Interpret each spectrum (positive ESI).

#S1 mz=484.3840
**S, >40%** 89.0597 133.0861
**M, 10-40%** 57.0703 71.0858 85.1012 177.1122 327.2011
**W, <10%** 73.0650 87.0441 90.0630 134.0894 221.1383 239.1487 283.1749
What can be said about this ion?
Tentatively CCCCCCCCCCOCCOCCOCCOCCOCCOCCOCCO or a related isomer (C24H50O8, [M+NH4]+). Class: Organooxygen compounds. Observed at 5.4 min.
Candidates for C24H50O8 [M+NH4]+, with the chance of each: CCCCCCCCCCOCCOCCOCCOCCOCCOCCOCCO: 68%; something else: 32%
Assigned peaks: 327.2011 C14H31O8+; 177.1122 C8H17O4+; 133.0861 C6H13O3+; 89.0597 C4H9O2+; 85.1012 C6H13+; 71.0858 C5H11+; 57.0703 C4H9+

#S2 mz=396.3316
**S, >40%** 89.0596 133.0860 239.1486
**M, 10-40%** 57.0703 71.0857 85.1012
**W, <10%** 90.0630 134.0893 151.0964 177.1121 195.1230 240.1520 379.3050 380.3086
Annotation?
Tentatively 2-[2-[2-[2-(2-decoxyethoxy)ethoxy]ethoxy]ethoxy]ethanol, CCCCCCCCCCOCCOCCOCCOCCOCCO or a related isomer (C20H42O6, [M+NH4]+). Class: Organooxygen compounds. Observed at 5.4 min.
Candidates for C20H42O6 [M+NH4]+, with the chance of each: 2-[2-[2-[2-(2-decoxyethoxy)ethoxy]ethoxy]ethoxy]ethanol, CCCCCCCCCCOCCOCCOCCOCCOCCO: 52%; CCCCC(C)CCCCOCCOCCOCCOCCOCCO: 6%; CCCCCCC(C)CCOCCOCCOCCOCCOCCO: 5%; CC(C)CCCCCCCOCCOCCOCCOCCOCCO: 4%; CCCCCC(C)CCCOCCOCCOCCOCCOCCO: 4%; something else: 29%
Assigned peaks: 379.3050 C20H43O6+; 239.1486 C10H23O6+; 177.1121 C8H17O4+; 151.0964 C6H15O4+; 133.0860 C6H13O3+; 89.0596 C4H9O2+; 85.1012 C6H13+; 71.0857 C5H11+; 57.0703 C4H9+

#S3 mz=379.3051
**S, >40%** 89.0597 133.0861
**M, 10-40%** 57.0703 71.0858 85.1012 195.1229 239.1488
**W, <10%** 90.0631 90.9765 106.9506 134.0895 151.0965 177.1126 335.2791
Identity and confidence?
Tentatively 2-[2-[2-[2-(2-decoxyethoxy)ethoxy]ethoxy]ethoxy]ethanol, CCCCCCCCCCOCCOCCOCCOCCOCCO or a related isomer (C20H42O6, [M+H]+). Class: Organooxygen compounds. Observed at 5.4 min.
Candidates for C20H42O6 [M+H]+, with the chance of each: 2-[2-[2-[2-(2-decoxyethoxy)ethoxy]ethoxy]ethoxy]ethanol, CCCCCCCCCCOCCOCCOCCOCCOCCO: 62%; CCCCCCC(C)CCOCCOCCOCCOCCOCCO: 3%; something else: 35%
Assigned peaks: 239.1488 C10H23O6+; 195.1229 C8H19O5+; 177.1126 C8H17O4+; 151.0965 C6H15O4+; 133.0861 C6H13O3+; 89.0597 C4H9O2+; 85.1012 C6H13+; 71.0858 C5H11+; 57.0703 C4H9+

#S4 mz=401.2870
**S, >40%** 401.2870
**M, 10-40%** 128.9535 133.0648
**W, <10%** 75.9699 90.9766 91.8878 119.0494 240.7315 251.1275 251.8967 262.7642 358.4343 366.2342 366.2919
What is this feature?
Composition C20H42NaO6+; not identified further. This ion alone may not settle the call. Observed at 5.4 min.

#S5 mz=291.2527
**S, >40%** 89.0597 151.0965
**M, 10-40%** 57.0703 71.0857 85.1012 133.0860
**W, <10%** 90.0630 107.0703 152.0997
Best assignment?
Likely 2-[2-(2-decoxyethoxy)ethoxy]ethanol, CCCCCCCCCCOCCOCCOCCO or a close isomer (C16H34O4, [M+H]+). Class: Organooxygen compounds. Observed at 5.4 min.
Candidates for C16H34O4 [M+H]+, with the chance of each: 2-[2-(2-decoxyethoxy)ethoxy]ethanol, CCCCCCCCCCOCCOCCOCCO: 73%; something else: 27%
Assigned peaks: 151.0965 C6H15O4+; 107.0703 C4H11O3+; 85.1012 C6H13+; 71.0857 C5H11+; 57.0703 C4H9+

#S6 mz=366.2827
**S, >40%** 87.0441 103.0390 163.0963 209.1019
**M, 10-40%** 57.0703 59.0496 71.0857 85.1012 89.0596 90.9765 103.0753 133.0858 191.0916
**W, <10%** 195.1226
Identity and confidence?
By mass alone: 163.0963 C7H15O4+, 133.0858 C6H13O3+, 103.0753 C5H11O2+, 103.0390 C4H7O3+, 89.0596 C4H9O2+, 87.0441 C4H7O2+, 85.1012 C6H13+, 71.0857 C5H11+, 59.0496 C3H7O+, 57.0703 C4H9+. Possible markers: 89.0596 (polyethylene glycol unit). Observed at 5.4 min.

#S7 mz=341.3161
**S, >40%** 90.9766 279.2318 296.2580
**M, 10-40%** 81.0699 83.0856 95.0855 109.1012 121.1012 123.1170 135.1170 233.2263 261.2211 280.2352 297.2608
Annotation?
Tentative composition C20H41N2O2+. This scan alone may not settle the call. Observed at 5.4 min.
Candidates for C20H40N2O2 [M+H]+, with the chance of each: CC(C)CCC(CC(=O)NCCCN(C)C)C1CCOC(C)(C)C1: 27%; CC(C)CCC1(CC(=O)NCCCN(C)C)CCOC(C(C)C)C1: 3%; something else: 70%
Assigned peaks: 296.2580 C18H34NO2+; 233.2263 C17H29+; 135.1170 C10H15+; 123.1170 C9H15+; 121.1012 C9H13+; 109.1012 C8H13+; 95.0855 C7H11+; 83.0856 C6H11+; 81.0699 C6H9+

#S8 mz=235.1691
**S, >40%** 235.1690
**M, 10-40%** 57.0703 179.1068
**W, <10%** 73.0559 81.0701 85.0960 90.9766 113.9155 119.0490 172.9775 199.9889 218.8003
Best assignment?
Ion C15H23O2+, likely [M+H]+ of C15H22O2; structure open. Observed at 5.5 min.

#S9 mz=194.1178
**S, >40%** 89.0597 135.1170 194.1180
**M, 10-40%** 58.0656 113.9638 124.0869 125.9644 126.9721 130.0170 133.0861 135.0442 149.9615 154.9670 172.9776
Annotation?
Tentative composition C11H16NO2+. This scan alone may not settle the call. Observed at 5.5 min.

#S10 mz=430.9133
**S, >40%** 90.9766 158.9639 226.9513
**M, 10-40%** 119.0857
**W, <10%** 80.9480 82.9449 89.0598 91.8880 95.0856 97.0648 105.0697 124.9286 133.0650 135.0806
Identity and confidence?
Reads as salt cluster ion (C6H6O12Na7+). Observed at 5.5 min.

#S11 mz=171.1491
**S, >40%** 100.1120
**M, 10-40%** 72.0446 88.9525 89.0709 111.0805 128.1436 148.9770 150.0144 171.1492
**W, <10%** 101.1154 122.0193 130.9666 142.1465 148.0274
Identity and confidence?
Ion C9H19N2O+, likely [M+H]+ of C9H18N2O; structure open. Observed at 5.5 min.
Assigned peaks: 171.1492 C9H19N2O+ precursor; 128.1436 C8H18N+; 111.0805 C7H11O+; 100.1120 C6H14N+; 89.0709 C3H9N2O+; 72.0446 C3H6NO+

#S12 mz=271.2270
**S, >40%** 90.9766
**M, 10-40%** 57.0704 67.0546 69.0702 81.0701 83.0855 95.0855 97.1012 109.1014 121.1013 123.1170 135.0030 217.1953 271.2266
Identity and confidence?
Ion C16H31O3+, likely [M+H]+ of C16H30O3; structure open. This scan alone may not settle the call. Observed at 5.5 min.
Assigned peaks: 271.2266 C16H31O3+ precursor; 217.1953 C16H25+; 123.1170 C9H15+; 121.1013 C9H13+; 109.1014 C8H13+; 97.1012 C7H13+; 95.0855 C7H11+; 83.0855 C6H11+; 81.0701 C6H9+; 69.0702 C5H9+; 67.0546 C5H7+; 57.0704 C4H9+

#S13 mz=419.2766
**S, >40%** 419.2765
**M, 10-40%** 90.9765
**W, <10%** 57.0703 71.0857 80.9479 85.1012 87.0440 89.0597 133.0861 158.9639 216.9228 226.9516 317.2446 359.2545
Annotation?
Tentative composition C23H40NaO5+. This scan alone may not settle the call. Observed at 5.5 min.

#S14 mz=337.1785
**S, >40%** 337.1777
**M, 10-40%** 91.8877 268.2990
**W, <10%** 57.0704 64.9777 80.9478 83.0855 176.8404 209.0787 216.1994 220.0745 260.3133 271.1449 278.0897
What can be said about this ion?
Tentative composition C20H26NaO3+. This scan alone may not settle the call. Observed at 5.5 min.

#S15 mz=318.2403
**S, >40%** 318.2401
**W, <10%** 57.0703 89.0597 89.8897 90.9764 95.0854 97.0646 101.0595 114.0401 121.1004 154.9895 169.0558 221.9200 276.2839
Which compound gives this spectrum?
Composition C18H33NNaO2+; not identified further. This ion alone may not settle the call. Observed at 5.5 min.

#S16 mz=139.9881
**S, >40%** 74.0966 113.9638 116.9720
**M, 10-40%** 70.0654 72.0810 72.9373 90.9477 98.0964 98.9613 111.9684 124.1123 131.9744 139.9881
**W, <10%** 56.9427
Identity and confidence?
Reads as inorganic or metal-containing ion. This scan alone may not settle the call. Observed at 5.6 min.

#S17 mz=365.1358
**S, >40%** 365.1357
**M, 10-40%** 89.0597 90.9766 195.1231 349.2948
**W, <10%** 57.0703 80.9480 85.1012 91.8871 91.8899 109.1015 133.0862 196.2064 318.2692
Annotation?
Composition C20H22NaO5+; not identified further. This ion alone may not settle the call. Observed at 5.6 min.

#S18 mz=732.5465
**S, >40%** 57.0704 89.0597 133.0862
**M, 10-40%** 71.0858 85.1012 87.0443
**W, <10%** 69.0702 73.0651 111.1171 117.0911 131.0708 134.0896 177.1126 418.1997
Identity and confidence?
Ion C36H78NO13+, likely [M+NH4]+ of C36H74O13; structure open. Class: Organooxygen compounds. Observed at 5.6 min.
Candidates for C36H74O13 [M+NH4]+, with the chance of each: CCCCCCCCCCCCOCCOCCOCCOCCOCCOCCOCCOCCOCCOCCOCCOCCO: 46%; something else: 54%
Assigned peaks: 177.1126 C8H17O4+; 133.0862 C6H13O3+; 131.0708 C6H11O3+; 117.0911 C6H13O2+; 111.1171 C8H15+; 89.0597 C4H9O2+; 87.0443 C4H7O2+; 85.1012 C6H13+; 73.0651 C4H9O+; 71.0858 C5H11+; 69.0702 C5H9+; 57.0704 C4H9+

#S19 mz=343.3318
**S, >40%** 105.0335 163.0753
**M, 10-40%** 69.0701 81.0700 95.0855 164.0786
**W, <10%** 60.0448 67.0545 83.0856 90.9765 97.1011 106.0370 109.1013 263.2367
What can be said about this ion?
Tentative formulas, best first: C20H43N2O2+ 0.57. The first would be C20H42N2O2 as [M+H]+. Under C20H43N2O2+: assigned ions: 109.1013 C8H13+, 97.1011 C7H13+, 95.0855 C7H11+, 83.0856 C6H11+, 81.0700 C6H9+, 69.0701 C5H9+, 67.0545 C5H7+, 60.0448 C2H6NO+. Observed at 5.6 min.

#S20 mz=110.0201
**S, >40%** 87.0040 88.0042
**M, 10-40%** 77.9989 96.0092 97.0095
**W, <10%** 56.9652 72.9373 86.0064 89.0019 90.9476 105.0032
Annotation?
Reads as magnesium adduct ion (MgC2H4N3O+). Observed at 5.6 min.

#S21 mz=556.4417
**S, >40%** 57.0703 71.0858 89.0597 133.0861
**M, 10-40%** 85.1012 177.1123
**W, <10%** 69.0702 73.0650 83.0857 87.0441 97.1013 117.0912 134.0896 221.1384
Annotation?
Likely Octaethylene glycol monododecyl ether, CCCCCCCCCCCCOCCOCCOCCOCCOCCOCCOCCOCCO or a close isomer (C28H58O9, [M+NH4]+). Class: Organooxygen compounds. Observed at 5.6 min.
Candidates for C28H58O9 [M+NH4]+, with the chance of each: Octaethylene glycol monododecyl ether, CCCCCCCCCCCCOCCOCCOCCOCCOCCOCCOCCOCCO: 74%; something else: 26%
Assigned peaks: 221.1384 C10H21O5+; 177.1123 C8H17O4+; 133.0861 C6H13O3+; 117.0912 C6H13O2+; 97.1013 C7H13+; 89.0597 C4H9O2+; 87.0441 C4H7O2+; 85.1012 C6H13+; 73.0650 C4H9O+; 71.0858 C5H11+; 69.0702 C5H9+; 57.0703 C4H9+

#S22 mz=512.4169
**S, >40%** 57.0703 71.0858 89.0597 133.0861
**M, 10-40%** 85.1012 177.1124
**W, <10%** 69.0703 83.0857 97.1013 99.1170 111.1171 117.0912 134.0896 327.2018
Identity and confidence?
Tentatively Dodecylheptaglycol, CCCCCCCCCCCCOCCOCCOCCOCCOCCOCCOCCO or a related isomer (C26H54O8, [M+NH4]+). Class: Organooxygen compounds. Observed at 5.6 min.
Candidates for C26H54O8 [M+NH4]+, with the chance of each: Dodecylheptaglycol, CCCCCCCCCCCCOCCOCCOCCOCCOCCOCCOCCO: 54%; something else: 46%
Assigned peaks: 327.2018 C14H31O8+; 177.1124 C8H17O4+; 133.0861 C6H13O3+; 117.0912 C6H13O2+; 111.1171 C8H15+; 99.1170 C7H15+; 97.1013 C7H13+; 89.0597 C4H9O2+; 85.1012 C6H13+; 83.0857 C6H11+; 71.0858 C5H11+; 69.0703 C5H9+; 57.0703 C4H9+

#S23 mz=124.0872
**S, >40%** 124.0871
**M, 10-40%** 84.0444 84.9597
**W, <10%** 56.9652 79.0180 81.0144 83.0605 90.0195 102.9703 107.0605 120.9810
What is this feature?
Tentative composition C6H10N3+. The call may need more than this one scan. Observed at 5.6 min.

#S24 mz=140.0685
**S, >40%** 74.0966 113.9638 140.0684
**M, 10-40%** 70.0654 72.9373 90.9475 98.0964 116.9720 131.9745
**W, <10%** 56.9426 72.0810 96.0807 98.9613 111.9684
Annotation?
By mass alone: 72.0810 C4H10N+, 70.0654 C4H8N+. Possible markers: 70.0654 (proline immonium). Observed at 5.7 min.

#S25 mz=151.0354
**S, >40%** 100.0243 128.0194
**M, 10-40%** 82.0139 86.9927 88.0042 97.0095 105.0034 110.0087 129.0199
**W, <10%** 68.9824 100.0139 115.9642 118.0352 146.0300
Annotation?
Reads as magnesium adduct ion (MgC5H7N2O2+). This scan alone may not settle the call. Observed at 5.7 min.

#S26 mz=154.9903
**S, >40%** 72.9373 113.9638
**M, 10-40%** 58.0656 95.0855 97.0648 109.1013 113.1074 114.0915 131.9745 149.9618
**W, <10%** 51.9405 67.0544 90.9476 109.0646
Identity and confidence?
Reads as iron adduct ion (FeC4H7N2O+). Observed at 5.7 min.

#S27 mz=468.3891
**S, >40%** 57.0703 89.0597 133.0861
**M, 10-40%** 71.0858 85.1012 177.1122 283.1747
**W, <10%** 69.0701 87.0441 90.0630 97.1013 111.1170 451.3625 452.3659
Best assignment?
Tentatively Hexaethylene glycol monododecyl ether, CCCCCCCCCCCCOCCOCCOCCOCCOCCOCCO or a related isomer (C24H50O7, [M+NH4]+). Class: Organooxygen compounds. Observed at 5.7 min.
Candidates for C24H50O7 [M+NH4]+, with the chance of each: Hexaethylene glycol monododecyl ether, CCCCCCCCCCCCOCCOCCOCCOCCOCCOCCO: 57%; something else: 43%
Assigned peaks: 451.3625 C24H51O7+; 283.1747 C12H27O7+; 97.1013 C7H13+; 87.0441 C4H7O2+; 85.1012 C6H13+; 71.0858 C5H11+; 69.0701 C5H9+; 57.0703 C4H9+

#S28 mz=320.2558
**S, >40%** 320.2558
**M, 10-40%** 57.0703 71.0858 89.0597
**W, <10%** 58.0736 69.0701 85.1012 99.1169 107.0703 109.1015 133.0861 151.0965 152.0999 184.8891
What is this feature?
Tentative composition C18H35NNaO2+. Observed at 5.7 min.
Assigned peaks: 320.2558 C18H35NNaO2+ precursor; 109.1015 C8H13+; 99.1169 C7H15+; 85.1012 C6H13+; 71.0858 C5H11+; 69.0701 C5H9+; 57.0703 C4H9+

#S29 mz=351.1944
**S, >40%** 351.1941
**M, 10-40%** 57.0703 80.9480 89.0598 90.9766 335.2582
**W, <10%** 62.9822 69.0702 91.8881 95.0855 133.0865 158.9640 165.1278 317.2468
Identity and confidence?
By mass alone: 165.1278 C11H17O+, 95.0855 C7H11+, 89.0598 C4H9O2+, 69.0702 C5H9+, 57.0703 C4H9+. Possible markers: 89.0598 (polyethylene glycol unit). Observed at 5.7 min.

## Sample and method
Sample origin: Homo sapiens
Mass spectrometer: Q Exactive
Material: stool
Clinical group: schizophrenia
Method: positive mode, Q Exactive
Title: Schizophrenia and aging study
Repository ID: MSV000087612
